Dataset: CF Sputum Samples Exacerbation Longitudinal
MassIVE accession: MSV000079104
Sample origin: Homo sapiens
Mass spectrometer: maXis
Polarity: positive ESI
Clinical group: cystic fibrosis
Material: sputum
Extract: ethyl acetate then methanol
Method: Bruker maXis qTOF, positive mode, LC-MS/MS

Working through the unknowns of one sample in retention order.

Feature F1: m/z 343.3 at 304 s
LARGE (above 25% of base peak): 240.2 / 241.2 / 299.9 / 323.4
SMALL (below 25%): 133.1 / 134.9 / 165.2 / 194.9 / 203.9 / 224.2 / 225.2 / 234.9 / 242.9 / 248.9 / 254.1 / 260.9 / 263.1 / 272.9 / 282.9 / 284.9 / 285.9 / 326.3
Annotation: Composition C19H39N2O3+; not identified further. A better scan would help confirm this.

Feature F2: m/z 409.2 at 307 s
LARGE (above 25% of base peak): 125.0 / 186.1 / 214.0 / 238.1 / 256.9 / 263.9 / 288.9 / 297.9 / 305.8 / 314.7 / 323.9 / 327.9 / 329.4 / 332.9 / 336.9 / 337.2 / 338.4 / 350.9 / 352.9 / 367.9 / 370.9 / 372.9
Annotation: Ion formula probably C22H26NaO6+. This ion alone may not settle the call.

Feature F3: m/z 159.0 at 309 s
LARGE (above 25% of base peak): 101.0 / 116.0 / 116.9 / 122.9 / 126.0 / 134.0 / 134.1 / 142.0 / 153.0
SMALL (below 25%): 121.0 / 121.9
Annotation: Likely inorganic or metal-containing ion. Confidence 0.65.

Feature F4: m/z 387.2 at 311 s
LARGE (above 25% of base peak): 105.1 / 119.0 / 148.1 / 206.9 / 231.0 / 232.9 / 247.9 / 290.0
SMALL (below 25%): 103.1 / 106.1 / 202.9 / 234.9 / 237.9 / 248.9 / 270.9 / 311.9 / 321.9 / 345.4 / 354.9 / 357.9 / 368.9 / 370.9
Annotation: Ion formula probably C22H27O6+.

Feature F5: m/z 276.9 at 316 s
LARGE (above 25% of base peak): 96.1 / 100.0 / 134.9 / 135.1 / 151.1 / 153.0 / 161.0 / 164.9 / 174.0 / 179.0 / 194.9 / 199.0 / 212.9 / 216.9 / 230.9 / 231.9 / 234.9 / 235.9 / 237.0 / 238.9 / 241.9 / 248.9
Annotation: Likely inorganic or metal-containing ion. Confidence 0.65.

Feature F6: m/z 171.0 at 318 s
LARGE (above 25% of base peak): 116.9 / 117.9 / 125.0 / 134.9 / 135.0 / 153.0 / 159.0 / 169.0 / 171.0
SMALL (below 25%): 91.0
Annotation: Likely inorganic or metal-containing ion. Confidence 0.65.

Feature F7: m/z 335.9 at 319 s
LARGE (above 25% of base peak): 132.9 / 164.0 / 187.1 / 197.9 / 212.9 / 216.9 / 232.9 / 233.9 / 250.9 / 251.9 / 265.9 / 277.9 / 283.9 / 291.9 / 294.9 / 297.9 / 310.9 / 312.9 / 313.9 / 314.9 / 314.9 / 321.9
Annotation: Likely inorganic or metal-containing ion. Confidence 0.65.

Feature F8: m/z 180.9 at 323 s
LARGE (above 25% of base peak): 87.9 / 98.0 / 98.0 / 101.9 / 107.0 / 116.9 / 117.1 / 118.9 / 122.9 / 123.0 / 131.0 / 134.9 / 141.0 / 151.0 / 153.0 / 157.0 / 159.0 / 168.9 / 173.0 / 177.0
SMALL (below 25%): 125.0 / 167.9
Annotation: Likely inorganic or metal-containing ion. Confidence 0.65.

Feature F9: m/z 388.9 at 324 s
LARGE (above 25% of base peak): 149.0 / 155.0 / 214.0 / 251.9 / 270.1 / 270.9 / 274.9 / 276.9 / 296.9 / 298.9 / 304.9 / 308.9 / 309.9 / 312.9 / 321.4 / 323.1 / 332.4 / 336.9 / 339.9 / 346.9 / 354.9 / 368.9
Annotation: Likely inorganic or metal-containing ion. Confidence 0.65.

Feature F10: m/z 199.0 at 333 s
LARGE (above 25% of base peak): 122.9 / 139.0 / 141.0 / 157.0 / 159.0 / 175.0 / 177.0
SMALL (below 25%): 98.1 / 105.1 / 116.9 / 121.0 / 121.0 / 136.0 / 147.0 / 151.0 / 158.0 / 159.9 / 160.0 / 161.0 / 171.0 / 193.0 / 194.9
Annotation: Likely inorganic or metal-containing ion. Confidence 0.80.

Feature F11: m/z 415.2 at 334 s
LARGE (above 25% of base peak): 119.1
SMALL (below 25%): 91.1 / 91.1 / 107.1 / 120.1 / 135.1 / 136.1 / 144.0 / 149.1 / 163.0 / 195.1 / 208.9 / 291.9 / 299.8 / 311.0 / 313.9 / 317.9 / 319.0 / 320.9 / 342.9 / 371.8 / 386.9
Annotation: Peaks explained: 135.1 C9H11O+, 119.1 C9H11+, 107.1 C8H11+, 91.1 C7H7+. Ion formula probably C24H31O6+. Confidence 0.65.

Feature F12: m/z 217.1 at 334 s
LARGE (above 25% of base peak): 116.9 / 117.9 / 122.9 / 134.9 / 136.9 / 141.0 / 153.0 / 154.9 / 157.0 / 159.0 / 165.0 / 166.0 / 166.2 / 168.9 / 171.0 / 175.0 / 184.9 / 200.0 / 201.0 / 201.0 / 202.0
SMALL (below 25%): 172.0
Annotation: Ion formula probably C11H14NaO3+. This ion alone may not settle the call.

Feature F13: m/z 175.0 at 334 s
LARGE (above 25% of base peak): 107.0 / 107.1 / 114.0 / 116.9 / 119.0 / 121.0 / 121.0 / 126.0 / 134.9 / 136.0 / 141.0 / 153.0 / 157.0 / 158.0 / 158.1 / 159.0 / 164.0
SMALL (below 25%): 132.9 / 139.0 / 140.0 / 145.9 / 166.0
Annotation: Likely inorganic or metal-containing ion. Confidence 0.65.

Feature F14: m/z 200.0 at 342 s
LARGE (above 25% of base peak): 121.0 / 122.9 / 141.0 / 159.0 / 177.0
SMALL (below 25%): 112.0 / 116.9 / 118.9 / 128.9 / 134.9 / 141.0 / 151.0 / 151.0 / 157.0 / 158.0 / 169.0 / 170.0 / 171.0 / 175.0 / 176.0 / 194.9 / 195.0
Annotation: Likely inorganic or metal-containing ion. Confidence 0.65.

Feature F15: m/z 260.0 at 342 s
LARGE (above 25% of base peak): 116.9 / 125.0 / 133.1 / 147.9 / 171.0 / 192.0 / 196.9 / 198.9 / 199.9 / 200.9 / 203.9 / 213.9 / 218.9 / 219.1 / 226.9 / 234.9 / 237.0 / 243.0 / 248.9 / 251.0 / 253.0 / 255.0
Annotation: Likely inorganic or metal-containing ion. Confidence 0.65.

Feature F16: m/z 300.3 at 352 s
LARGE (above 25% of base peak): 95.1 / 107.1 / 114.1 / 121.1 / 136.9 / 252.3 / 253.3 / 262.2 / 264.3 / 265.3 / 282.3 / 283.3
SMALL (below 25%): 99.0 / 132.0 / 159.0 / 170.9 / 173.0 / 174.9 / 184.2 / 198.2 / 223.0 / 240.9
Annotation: Ion formula probably C18H38NO2+.

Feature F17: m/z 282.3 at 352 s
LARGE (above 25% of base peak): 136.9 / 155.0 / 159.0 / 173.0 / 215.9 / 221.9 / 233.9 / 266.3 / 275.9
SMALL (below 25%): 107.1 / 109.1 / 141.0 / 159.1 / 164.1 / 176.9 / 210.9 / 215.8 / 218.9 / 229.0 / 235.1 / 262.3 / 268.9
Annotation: Ion formula probably C18H36NO+. This ion alone may not settle the call.

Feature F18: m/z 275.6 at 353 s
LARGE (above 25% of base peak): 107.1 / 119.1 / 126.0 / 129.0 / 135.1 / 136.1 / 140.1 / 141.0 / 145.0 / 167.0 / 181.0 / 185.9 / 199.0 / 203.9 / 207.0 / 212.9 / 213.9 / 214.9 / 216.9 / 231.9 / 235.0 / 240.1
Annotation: Likely inorganic or metal-containing ion. Confidence 0.65.

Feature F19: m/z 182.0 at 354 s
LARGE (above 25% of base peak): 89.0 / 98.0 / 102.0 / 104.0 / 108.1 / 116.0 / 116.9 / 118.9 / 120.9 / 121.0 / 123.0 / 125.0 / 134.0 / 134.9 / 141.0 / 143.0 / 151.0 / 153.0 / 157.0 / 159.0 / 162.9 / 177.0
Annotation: Likely inorganic or metal-containing ion. Confidence 0.65.

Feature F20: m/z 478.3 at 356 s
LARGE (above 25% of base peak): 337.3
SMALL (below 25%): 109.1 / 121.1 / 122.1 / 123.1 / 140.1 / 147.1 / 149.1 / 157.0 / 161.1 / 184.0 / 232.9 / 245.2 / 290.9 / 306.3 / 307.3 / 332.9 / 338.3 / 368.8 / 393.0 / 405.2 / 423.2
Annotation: Ion formula probably C23H45NO7P+. Class: Glycerophospholipids. Confidence 0.75.

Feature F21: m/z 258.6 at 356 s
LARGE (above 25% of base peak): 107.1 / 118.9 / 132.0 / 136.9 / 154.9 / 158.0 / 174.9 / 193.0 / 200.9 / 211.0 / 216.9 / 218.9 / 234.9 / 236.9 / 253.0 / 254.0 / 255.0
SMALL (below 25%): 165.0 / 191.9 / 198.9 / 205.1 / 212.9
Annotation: Likely inorganic or metal-containing ion. Confidence 0.65.

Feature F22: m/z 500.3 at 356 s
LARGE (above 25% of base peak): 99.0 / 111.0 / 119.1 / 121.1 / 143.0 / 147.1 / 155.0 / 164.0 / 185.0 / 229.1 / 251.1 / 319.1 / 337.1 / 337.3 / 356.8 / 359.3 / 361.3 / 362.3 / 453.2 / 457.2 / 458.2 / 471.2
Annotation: Ion formula probably C23H44NNaO7P+. This ion alone may not settle the call.
